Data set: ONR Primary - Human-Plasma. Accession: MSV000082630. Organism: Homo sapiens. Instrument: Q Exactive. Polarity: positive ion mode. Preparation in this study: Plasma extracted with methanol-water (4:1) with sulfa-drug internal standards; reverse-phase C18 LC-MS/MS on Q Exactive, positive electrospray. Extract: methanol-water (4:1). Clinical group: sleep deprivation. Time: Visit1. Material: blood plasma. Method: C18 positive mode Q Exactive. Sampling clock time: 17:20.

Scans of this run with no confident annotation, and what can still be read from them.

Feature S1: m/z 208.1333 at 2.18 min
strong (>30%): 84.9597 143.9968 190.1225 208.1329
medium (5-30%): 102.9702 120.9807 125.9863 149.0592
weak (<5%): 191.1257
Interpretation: Composition C12H18NO2+; not identified further. This scan alone may not settle the call. Some main peaks are unassigned, so the spectrum may be mixed.

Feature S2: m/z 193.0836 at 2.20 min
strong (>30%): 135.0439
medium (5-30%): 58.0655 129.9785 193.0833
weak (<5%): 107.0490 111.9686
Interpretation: Composition C9H14NaO3+; not identified further. This ion alone may not settle the call.

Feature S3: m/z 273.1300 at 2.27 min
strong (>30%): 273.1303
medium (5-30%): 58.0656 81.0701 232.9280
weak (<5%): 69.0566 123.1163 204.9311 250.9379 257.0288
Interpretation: Likely inorganic or metal-containing ion. This scan alone may not settle the call. Confidence 0.76.

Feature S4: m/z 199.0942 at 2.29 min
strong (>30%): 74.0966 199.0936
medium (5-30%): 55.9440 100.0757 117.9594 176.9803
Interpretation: No formula scored well. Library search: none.

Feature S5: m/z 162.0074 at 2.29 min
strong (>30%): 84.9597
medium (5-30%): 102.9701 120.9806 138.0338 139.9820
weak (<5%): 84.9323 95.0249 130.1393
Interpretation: Likely inorganic or metal-containing ion. Confidence 0.80.

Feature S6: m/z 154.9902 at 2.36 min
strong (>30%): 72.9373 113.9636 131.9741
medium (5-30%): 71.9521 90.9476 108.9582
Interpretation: Likely inorganic or metal-containing ion. Confidence 0.80.

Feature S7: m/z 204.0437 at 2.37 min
strong (>30%): 204.0436 [C6H10N3O3S+ (precursor)]
medium (5-30%): 122.0712 [C6H8N3+ (loss of H2O3S)] 124.0868 [C6H10N3+ (loss of SO3)]
weak (<5%): 57.0667 128.9965 193.1553 199.8569
Interpretation: C6H10N3O3S+; most likely C6H9N3O3S as [M+H]+. No structure assigned. This scan alone may not settle the call. Confidence 0.85.

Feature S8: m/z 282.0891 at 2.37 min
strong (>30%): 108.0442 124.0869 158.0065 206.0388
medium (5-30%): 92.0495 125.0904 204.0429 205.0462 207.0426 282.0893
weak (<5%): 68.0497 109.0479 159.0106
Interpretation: By mass alone: 124.0869 C6H10N3+, 108.0442 C6H6NO+, 92.0495 C6H6N+. No formula scored well. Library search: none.

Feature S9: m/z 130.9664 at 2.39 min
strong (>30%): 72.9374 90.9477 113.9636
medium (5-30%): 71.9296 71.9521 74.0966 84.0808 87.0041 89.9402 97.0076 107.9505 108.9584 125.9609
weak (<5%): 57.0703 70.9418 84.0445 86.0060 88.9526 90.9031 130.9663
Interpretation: Likely inorganic or metal-containing ion. Confidence 0.80.

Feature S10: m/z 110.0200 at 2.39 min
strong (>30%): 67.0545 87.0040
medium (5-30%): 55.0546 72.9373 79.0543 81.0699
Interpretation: No formula scored well. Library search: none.

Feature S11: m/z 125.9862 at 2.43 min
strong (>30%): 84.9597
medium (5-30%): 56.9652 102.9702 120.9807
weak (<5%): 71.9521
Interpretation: Probably not a sample metabolite as such: calcium adduct ion, CaC3H4NO2+. Confidence 0.65.

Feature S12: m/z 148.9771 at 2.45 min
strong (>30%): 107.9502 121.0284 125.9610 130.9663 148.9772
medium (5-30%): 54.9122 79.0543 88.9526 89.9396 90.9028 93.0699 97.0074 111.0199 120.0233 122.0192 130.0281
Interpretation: Likely inorganic or metal-containing ion. Confidence 0.80.

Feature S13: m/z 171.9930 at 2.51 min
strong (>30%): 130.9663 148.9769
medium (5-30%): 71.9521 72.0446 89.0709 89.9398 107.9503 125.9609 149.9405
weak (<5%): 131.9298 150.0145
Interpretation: Likely inorganic or metal-containing ion. Confidence 0.80.

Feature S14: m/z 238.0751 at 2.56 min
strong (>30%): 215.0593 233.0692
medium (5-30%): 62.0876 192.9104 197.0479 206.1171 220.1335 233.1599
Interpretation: Likely metal adduct ion. Confidence 0.54.

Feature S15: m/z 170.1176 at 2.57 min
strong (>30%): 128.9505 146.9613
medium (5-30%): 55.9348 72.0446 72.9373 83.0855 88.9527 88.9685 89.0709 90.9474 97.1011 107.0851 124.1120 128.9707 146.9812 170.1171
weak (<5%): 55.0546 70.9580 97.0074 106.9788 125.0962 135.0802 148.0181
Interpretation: Composition C9H16NO2+; not identified further. Some main peaks are unassigned, so the spectrum may be mixed.

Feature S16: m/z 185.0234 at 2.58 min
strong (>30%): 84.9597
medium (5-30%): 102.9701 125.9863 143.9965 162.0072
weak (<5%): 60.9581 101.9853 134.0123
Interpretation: Probably not a sample metabolite as such: calcium adduct ion, CaC5H9N2O3+. Confidence 0.93.
